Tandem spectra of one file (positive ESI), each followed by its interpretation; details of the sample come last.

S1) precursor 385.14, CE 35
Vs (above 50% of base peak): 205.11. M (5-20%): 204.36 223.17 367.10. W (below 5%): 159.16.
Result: Tentative composition C18H22N2NaO6+. This ion alone may not settle the call. Confidence 0.76. Elutes at 12.9 min.

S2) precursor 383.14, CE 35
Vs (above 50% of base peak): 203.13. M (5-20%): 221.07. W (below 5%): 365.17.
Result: Tentative composition C17H23N2O8+. This spectrum alone may not be enough to confirm it. Confidence 0.61. Elutes at 13.2 min.

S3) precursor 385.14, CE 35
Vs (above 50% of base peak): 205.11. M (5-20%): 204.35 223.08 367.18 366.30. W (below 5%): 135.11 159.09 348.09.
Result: [2M+Na]+ of C9H11NO3; a weak lead is Tyrosine, NC(Cc1ccc(O)cc1)C(=O)O or something close to it. This ion alone may not settle the call. Confidence 0.51. Elutes at 12.9 min.

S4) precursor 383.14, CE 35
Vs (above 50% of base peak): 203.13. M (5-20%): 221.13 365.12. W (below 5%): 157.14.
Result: Tentative composition C17H23N2O8+. This spectrum alone may not be enough to confirm it. Elutes at 13.2 min.

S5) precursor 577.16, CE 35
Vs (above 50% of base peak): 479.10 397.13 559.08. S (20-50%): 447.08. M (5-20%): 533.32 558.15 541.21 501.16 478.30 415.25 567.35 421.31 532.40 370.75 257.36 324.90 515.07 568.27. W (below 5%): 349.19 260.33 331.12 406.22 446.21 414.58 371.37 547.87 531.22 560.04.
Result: Tentative composition C27H29O14+. This spectrum alone may not be enough to confirm it. Confidence 0.84. Elutes at 12.9 min.

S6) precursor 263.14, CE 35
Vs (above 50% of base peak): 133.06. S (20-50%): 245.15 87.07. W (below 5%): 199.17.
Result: Tentative composition C11H21N2O5+. What was isolated is the M+2 isotope of that ion. Confidence 0.55. Elutes at 16.9 min.

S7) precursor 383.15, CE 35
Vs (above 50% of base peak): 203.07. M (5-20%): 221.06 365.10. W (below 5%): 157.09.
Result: Tentative composition C17H23N2O8+. This spectrum alone may not be enough to confirm it. Confidence 0.62. Elutes at 13.3 min.

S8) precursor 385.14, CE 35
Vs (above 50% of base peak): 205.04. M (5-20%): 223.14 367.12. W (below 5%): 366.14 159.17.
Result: [2M+Na]+ of C9H11NO3; a weak lead is Tyrosine, NC(Cc1ccc(O)cc1)C(=O)O or something close to it. This ion alone may not settle the call. Confidence 0.51. Elutes at 12.8 min.

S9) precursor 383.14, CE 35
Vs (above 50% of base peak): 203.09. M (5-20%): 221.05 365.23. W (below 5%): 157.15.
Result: Tentative composition C17H23N2O8+. This spectrum alone may not be enough to confirm it. Confidence 0.59. Elutes at 13.3 min.

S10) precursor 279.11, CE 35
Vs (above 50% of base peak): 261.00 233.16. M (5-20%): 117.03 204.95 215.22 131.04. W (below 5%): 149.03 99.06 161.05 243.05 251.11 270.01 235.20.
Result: Tentative composition C11H19O8+. This spectrum alone may not be enough to confirm it. Elutes at 13.8 min.

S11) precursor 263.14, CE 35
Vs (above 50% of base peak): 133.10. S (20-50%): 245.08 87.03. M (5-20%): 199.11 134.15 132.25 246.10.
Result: Tentative composition C14H19N2O3+. This spectrum alone may not be enough to confirm it. Confidence 0.83. Elutes at 17.0 min.

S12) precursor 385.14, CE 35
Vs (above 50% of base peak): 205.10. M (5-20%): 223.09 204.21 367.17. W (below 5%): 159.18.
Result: [2M+Na]+ of C9H11NO3; a weak lead is Tyrosine, NC(Cc1ccc(O)cc1)C(=O)O or something close to it. This ion alone may not settle the call. Confidence 0.51. Elutes at 12.9 min.

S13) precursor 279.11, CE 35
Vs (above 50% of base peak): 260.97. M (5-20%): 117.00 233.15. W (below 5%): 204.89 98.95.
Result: Tentative composition C11H19O8+. This spectrum alone may not be enough to confirm it. Elutes at 13.7 min.

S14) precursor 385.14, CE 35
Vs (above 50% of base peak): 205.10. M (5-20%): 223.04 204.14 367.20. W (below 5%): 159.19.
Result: [2M+Na]+ of C9H11NO3; a weak lead is Tyrosine, NC(Cc1ccc(O)cc1)C(=O)O or something close to it. This ion alone may not settle the call. Confidence 0.50. Elutes at 12.9 min.

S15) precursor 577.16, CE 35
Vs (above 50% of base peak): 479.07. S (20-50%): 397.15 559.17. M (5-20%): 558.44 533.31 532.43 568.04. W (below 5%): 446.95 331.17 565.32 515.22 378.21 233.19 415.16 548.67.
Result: Tentative composition C27H29O14+. This spectrum alone may not be enough to confirm it. Elutes at 12.9 min.

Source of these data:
Listed for the study as a whole: Physcomitrium patens, blank sample
MS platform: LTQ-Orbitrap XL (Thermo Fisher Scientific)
Sample metadata: organism: Physcomitrium patens; treatment: 15N treatment; tissue: gametophore; strain: Gransden
Dataset: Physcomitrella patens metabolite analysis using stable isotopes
